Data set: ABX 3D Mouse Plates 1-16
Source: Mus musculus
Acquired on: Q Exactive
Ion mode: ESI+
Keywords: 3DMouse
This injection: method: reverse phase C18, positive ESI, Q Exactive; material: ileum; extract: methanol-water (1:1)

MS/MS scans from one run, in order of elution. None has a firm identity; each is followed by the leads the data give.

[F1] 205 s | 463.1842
69.0701	1
70.0655	16	C4H8N+
72.0811	6	C4H10N+
81.0699	1
84.0445	1
84.0810	5	C5H10N+
86.0966	34	C5H12N+
87.0554	1
102.0545	1
105.0701	2	C8H9+
110.0713	4
116.0710	1
120.0808	18	C8H10N+
126.0220	16
129.1025	4
133.1014	2	C10H13+
145.1012	1
147.1161	2	C11H15+
157.0999	1
157.1331	1
159.1168	5	C12H15+
161.1328	3	C12H17+
185.1318	2	C14H17+
199.0370	2	C10H8NaO3+
199.1481	3	C15H19+
208.0638	4	C13H8N2O+•
209.1321	3	C16H17+
213.1638	3	C16H21+
227.1440	1	C16H19O+
233.1648	3	C14H21N2O+
287.1357	2	C14H20N2NaO3+ (loss of C10H8O3)
319.2393	1
337.2528	5
338.2554	1
448.1590	1
463.1843	100	C24H28N2NaO6+ precursor
ID: [M+Na]+ of C24H28N2O6; best candidate, uncertain: Diferuloyl putrescine, COc1cc(C=CC(=O)NCCCCNC(=O)C=Cc2ccc(O)c(OC)c2)ccc1O.
Chance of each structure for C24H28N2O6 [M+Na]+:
Diferuloyl putrescine, COc1cc(C=CC(=O)NCCCCNC(=O)C=Cc2ccc(O)c(OC)c2)ccc1O 0.65
COc1ccc(C=CC(=O)NCCCCNC(=O)C=Cc2ccc(OC)c(O)c2)cc1O 0.05
none of these 0.30

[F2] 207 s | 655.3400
56.0501	4
70.0655	100	C4H8N+
71.0688	3
72.0812	31	C4H10N+
84.0446	18	C4H6NO+
84.0808	13	C5H10N+
86.0966	83	C5H12N+
87.0552	3
87.0997	3
88.0394	3
101.0708	4
102.0553	4	C4H8NO2+
110.0712	12	C5H8N3+
120.0807	23	C8H10N+
127.0865	3
129.1023	13
130.0500	12	C5H8NO3+
136.0759	18	C8H10NO+
140.0687	3
143.1177	3
147.0770	14	C5H11N2O3+
155.0821	5	C7H11N2O2+
167.0817	4
169.1342	3
173.1285	6	C8H17N2O2+
183.1500	4
197.1290	4
199.1081	4	C9H15N2O3+
201.1234	4
212.1032	5	C9H14N3O3+
215.1391	3
229.1553	3
249.1606	3
324.1917	5	C16H26N3O4+
508.2695	5
655.3447	40	C31H48N6NaO8+ precursor
ID: Ion C31H48N6NaO8+, likely [M+Na]+ of C31H48N6O8; structure open. This ion alone may not settle the call.

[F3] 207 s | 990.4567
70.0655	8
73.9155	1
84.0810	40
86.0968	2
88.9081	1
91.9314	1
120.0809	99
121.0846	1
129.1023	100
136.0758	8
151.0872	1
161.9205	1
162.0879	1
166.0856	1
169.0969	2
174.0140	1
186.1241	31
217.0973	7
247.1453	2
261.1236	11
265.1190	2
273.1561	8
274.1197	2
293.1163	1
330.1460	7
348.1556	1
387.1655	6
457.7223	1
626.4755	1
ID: Low-mass fragments fit 136.0758 C8H10NO+, 120.0809 C8H10N+, 84.0810 C5H10N+, 70.0655 C4H8N+.

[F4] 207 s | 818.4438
60.0449	2
70.0655	15	C4H8N+
72.0810	8	C4H10N+
74.0603	1
84.0811	2
86.0966	23	C5H12N+
87.0556	1
101.0713	1
110.0715	4	C5H8N3+
120.0807	2
127.0873	1
129.1021	1
130.0650	3
132.0806	2
136.0757	2
142.0669	1
159.0919	100	C10H11N2+
159.1113	13
160.0948	2
171.1132	2
173.1280	2
187.0884	9
187.1068	10
200.1440	2
201.1239	4	C9H17N2O3+
219.1343	2
227.1536	1
243.1071	1
255.1492	4
256.1291	2
272.1754	11	C16H22N3O+
315.1662	2
328.1676	1
373.1878	14
543.2977	1
637.7633	1
ID: Best ion formula, uncertain: C38H60N9O11+.

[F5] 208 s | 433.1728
70.0655	7	C4H8N+
72.0812	5	C4H10N+
81.0699	1	C6H9+
84.0810	1	C5H10N+
86.0965	11	C5H12N+
87.0551	1	C3H7N2O+
88.0394	1	C3H6NO2+
99.0804	1	C6H11O+
102.0548	1	C4H8NO2+
110.0714	2
116.0706	2	C5H10NO2+
120.0808	5	C8H10N+
129.1022	1
136.0755	1	C8H10NO+
143.1174	1	C7H15N2O+
173.1290	1	C8H17N2O2+
199.0362	2	C10H8NaO3+
257.1254	1	C13H18N2NaO2+ (loss of C10H8O3)
418.1519	1
433.1737	100	C23H26N2NaO5+ precursor
ID: Best ion formula, uncertain: C23H26N2NaO5+.

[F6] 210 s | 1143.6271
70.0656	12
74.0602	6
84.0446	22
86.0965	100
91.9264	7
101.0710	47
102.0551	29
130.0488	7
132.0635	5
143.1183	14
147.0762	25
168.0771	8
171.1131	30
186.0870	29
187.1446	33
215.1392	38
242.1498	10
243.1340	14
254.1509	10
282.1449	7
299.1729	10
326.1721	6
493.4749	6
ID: Low-mass fragments fit 171.1131 C8H15N2O2+, 147.0762 C5H11N2O3+, 143.1183 C7H15N2O+, 102.0551 C4H8NO2+, 101.0710 C4H9N2O+, 86.0965 C5H12N+, 84.0446 C4H6NO+, 74.0602 C3H8NO+, 70.0656 C4H8N+.

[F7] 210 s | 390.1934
56.0499	9	C3H6N+
67.0547	7	C5H7+
70.0653	11	C4H8N+
76.0218	10	C2H6NS+
79.0547	7	C6H7+
81.0700	13	C6H9+
86.0060	10	C3H4NS+
86.0965	33	C5H12N+
88.0394	11	C3H6NO2+
91.0542	10	C7H7+
93.0700	25	C7H9+
97.0107	17	C5H5S+
107.0857	8	C8H11+
111.0267	7	C6H7S+
120.0810	36	C8H10N+
122.0269	13	C3H8NO2S+
132.0115	34	C4H6NO2S+
133.1012	9	C10H13+
135.1168	5	C10H15+
147.1168	8	C11H15+
149.1324	17	C11H17+
157.1013	9	C12H13+
159.1174	14	C12H15+
175.1116	10	C12H15O+
177.1280	27	C12H17O+
191.0892	7	C12H15S+ (loss of C6H17NO6)
194.1538	12	C12H20NO+ (loss of C6H12O5S)
209.1001	20	C12H17OS+ (loss of C6H15NO5)
252.1417	18	C14H22NOS+ (loss of C4H10O5)
269.1737	8	C15H25O4+ (loss of C3H7NO2S)
270.1520	22	C14H24NO2S+ (loss of C4H8O4)
294.2065	15	C17H28NO3+ (loss of CH4O3S)
298.1469	27	C15H24NO3S+ (loss of C3H8O3)
344.1903	9	C17H30NO4S+ (loss of CH2O2)
372.1848	22	C18H30NO5S+ (loss of H2O)
390.1949	100	C18H32NO6S+ precursor
ID: Best ion formula, uncertain: C18H32NO6S+.

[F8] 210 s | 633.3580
70.0655	69	C4H8N+
72.0812	32	C4H10N+
84.0811	8	C5H10N+
86.0966	100	C5H12N+
104.1068	6	C5H14NO+
110.0713	14	C5H8N3+
116.0708	28	C5H10NO2+
118.0863	13	C5H12NO2+
120.0809	32	C8H10N+
126.0223	5
129.1022	5
130.0654	5	C9H8N+
159.0920	7	C10H11N2+
164.1071	5	C10H14NO+
165.0917	4	C10H13O2+
169.1335	4	C9H17N2O+
173.1294	5	C8H17N2O2+
184.0737	13
198.0913	5	C13H12NO+
212.1286	8	C11H18NO3+
217.1348	6
228.1024	5	C14H14NO2+
229.1548	6	C11H21N2O3+
230.1390	5	C11H20NO4+
233.1649	6	C14H21N2O+
261.1595	5	C15H21N2O2+
264.1237	16
311.1751	30	C19H23N2O2+
339.1705	17	C20H23N2O3+
341.1866	33	C20H25N2O3+
359.1990	7
369.1830	13
377.2072	5	C20H29N2O5+
387.1880	6	C16H27N4O7+
452.2552	5	C26H34N3O4+ (loss of C5H15N3O4)
482.2630	6
ID: Best ion formula, uncertain: C31H49N6O8+.

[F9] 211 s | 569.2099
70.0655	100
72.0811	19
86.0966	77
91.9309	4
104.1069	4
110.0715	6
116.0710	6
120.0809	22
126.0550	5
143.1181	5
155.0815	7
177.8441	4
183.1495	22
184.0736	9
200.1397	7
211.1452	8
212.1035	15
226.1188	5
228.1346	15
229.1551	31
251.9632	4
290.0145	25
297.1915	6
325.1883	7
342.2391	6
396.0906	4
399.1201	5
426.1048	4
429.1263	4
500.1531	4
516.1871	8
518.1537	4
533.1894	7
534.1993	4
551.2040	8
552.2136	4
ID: Low-mass fragments fit 155.0815 C7H11N2O2+, 120.0809 C8H10N+, 116.0710 C5H10NO2+, 110.0715 C5H8N3+, 86.0966 C5H12N+, 72.0811 C4H10N+, 70.0655 C4H8N+.

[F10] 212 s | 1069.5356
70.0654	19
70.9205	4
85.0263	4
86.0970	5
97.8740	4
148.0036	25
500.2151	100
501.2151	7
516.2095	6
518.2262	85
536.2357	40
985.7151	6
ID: Low-mass fragments fit 86.0970 C5H12N+, 70.0654 C4H8N+.

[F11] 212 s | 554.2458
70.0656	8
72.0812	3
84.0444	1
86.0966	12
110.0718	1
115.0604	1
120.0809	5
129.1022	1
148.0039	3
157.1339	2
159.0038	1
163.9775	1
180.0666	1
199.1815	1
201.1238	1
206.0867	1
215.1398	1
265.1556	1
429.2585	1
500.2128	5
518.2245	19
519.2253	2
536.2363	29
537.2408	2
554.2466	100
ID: Losses from the precursor: H2O to 536.2363, 2 H2O to 518.2245. Low-mass fragments fit 157.1339 C8H17N2O+, 120.0809 C8H10N+, 86.0966 C5H12N+, 72.0812 C4H10N+, 70.0656 C4H8N+.

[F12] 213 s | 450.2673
70.0654	11	C4H8N+
72.0811	8	C4H10N+
81.0701	12	C6H9+
86.0966	29	C5H12N+
93.0700	13	C7H9+
95.0856	10	C7H11+
105.0700	10	C8H9+
107.0856	12	C8H11+
109.1013	9	C8H13+
119.0856	13	C9H11+
120.0809	10	C8H10N+
121.1013	16	C9H13+
126.0220	75	C2H8NO3S+
133.1012	17	C10H13+
135.1169	55	C10H15+
145.1014	7	C11H13+
147.1169	71	C11H15+
149.1327	39	C11H17+
159.1168	11	C12H15+
161.1327	100	C12H17+
163.1120	12	C11H15O+
163.1486	7	C12H19+
175.1120	7	C12H15O+
175.1485	13	C13H19+
177.1275	27	C12H17O+
187.1479	11	C14H19+
189.1276	6	C13H17O+
201.1639	15	C15H21+
208.0640	23	C7H14NO4S+
229.1950	6	C17H25+
283.2413	7	C21H31+ (loss of C4H9NO4S)
288.1270	9	C13H22NO4S+ (loss of C12H18)
302.1427	9	C14H24NO4S+ (loss of C11H16)
307.2422	14	C23H31+ (loss of C2H9NO4S)
325.2528	28	C23H33O+ (loss of C2H7NO3S)
450.2680	53	C25H40NO4S+ precursor
ID: [M+H-2H2O]+ of C25H43NO6S; a weak lead is CC(CC(=O)NCCS(=O)(=O)O)C1CCC2C3C(O)CC4CC(O)CCC4(C)C3CCC12C or something close to it.

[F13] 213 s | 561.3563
69.0703	4
70.0655	44	C4H8N+
72.0811	19	C4H10N+
86.0966	100	C5H12N+
101.0711	3
104.0529	5	C4H10NS+
116.0707	7	C5H10NO2+
120.0808	16	C8H10N+
126.0220	99	C2H8NO3S+
132.1022	4
145.1013	4
147.1169	4
159.0915	3
159.1171	10	C12H15+
161.1326	8	C12H17+
173.1302	10
192.1016	20	C11H14NO2+
199.1806	10	C11H23N2O+
201.1238	5	C9H17N2O3+
203.0855	3
208.0636	3
209.1332	3
213.1631	3
227.1761	12	C12H23N2O2+
229.1557	8	C11H21N2O3+
261.1600	3
305.1855	3
319.2427	9	C16H35N2O2S+
337.2529	26	C16H37N2O3S+
355.2639	9
462.2674	41	C26H40NO4S+ (loss of C2H13NO3)
463.2718	4
480.2781	40	C26H42NO5S+ (loss of C2H11NO2)
481.2831	9
492.4026	4
561.3495	3
ID: Best ion formula, uncertain: C28H53N2O7S+.
Chance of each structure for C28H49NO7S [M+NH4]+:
CCC1C(O)C2C3CCC(C(C)CCC(=O)NCCS(=O)(=O)O)C3(C)CC(O)C2C2(C)CCC(O)CC12 0.10
COC1(OC)CCC2(C)C(CC(O)C3C2CCC2(C)C(C(C)CCC(=O)NCCS(=O)(=O)O)CCC32)C1 (in silico) 0.06
none of these 0.84

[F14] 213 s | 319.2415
67.0545	2	C5H7+
81.0702	3	C6H9+
93.0700	2	C7H9+
95.0857	3	C7H11+
105.0700	2	C8H9+
107.0854	2	C8H11+
109.1017	2	C8H13+
121.1010	2	C9H13+ (loss of C15H18)
131.0854	2	C10H11+ (loss of C14H20)
135.1167	2	C10H15+ (loss of C14H16)
145.1012	2	C11H13+ (loss of C13H18)
148.0758	2
157.1012	2	C12H13+ (loss of C12H18)
159.1170	4	C12H15+ (loss of C12H16)
169.1013	1	C13H13+ (loss of C11H18)
171.1176	2	C13H15+ (loss of C11H16)
173.1326	3	C13H17+ (loss of C11H14)
181.1007	2	C14H13+ (loss of C10H18)
183.1170	2	C14H15+ (loss of C10H16)
185.1326	2	C14H17+ (loss of C10H14)
195.1165	3	C15H15+ (loss of C9H16)
197.1320	3	C15H17+ (loss of C9H14)
209.1328	12	C16H17+ (loss of C8H14)
211.1485	5	C16H19+ (loss of C8H12)
223.1484	13	C17H19+ (loss of C7H12)
225.1637	3	C17H21+ (loss of C7H10)
235.1486	3	C18H19+ (loss of C6H12)
237.1642	5	C18H21+ (loss of C6H10)
249.1637	4	C19H21+ (loss of C5H10)
251.1788	2	C19H23+ (loss of C5H8)
256.0976	2
263.1792	7	C20H23+ (loss of C4H8)
277.1942	4	C21H25+ (loss of C3H6)
291.2108	2	C22H27+ (loss of C2H4)
304.2186	1	C23H28+•
319.2423	100	C24H31+ precursor
ID: Best ion formula, uncertain: C24H31+. The call may need more than this one scan.

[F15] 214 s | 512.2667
70.0655	30	C4H8N+
72.0812	22	C4H10N+
81.0702	5	C6H9+
86.0966	65	C5H12N+
95.0856	11	C7H11+
107.0856	5	C8H11+
110.0713	4
120.0808	4	C8H10N+
126.0222	100	C2H8NO3S+
131.0859	5	C10H11+
143.1180	5
145.1016	5	C11H13+
147.1169	5	C11H15+
157.1014	5	C12H13+
159.1169	10	C12H15+
163.1119	5	C11H15O+
171.1150	10
173.1327	5	C13H17+
177.0545	5	C10H9O3+
183.1498	4
185.1657	4
197.1314	6
208.0643	19	C7H14NO4S+
209.1330	5	C16H17+
211.1471	5
225.1642	5	C17H21+
227.1422	5	C16H19O+
229.1575	4
261.1636	5	C20H21+
284.1963	6
288.1260	11	C13H22NO4S+
317.2281	19	C24H29+ (loss of C2H13NO7S)
335.2368	35	C24H31O+ (loss of C2H11NO6S)
353.2473	24	C24H33O2+ (loss of C2H9NO5S)
460.2514	20
478.2650	18
ID: Best ion formula, uncertain: C26H42NO7S+. This scan alone may not settle the call.

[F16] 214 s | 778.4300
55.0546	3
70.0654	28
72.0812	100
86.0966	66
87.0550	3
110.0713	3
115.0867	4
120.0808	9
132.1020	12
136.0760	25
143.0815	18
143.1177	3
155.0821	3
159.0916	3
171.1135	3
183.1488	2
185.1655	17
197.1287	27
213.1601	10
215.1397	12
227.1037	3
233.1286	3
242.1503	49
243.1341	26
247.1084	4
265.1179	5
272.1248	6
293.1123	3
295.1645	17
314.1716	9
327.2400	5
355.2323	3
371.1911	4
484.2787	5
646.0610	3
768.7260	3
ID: Low-mass fragments fit 143.0815 C6H11N2O2+, 136.0760 C8H10NO+, 132.1020 C6H14NO2+, 120.0808 C8H10N+, 86.0966 C5H12N+, 72.0812 C4H10N+, 70.0654 C4H8N+.
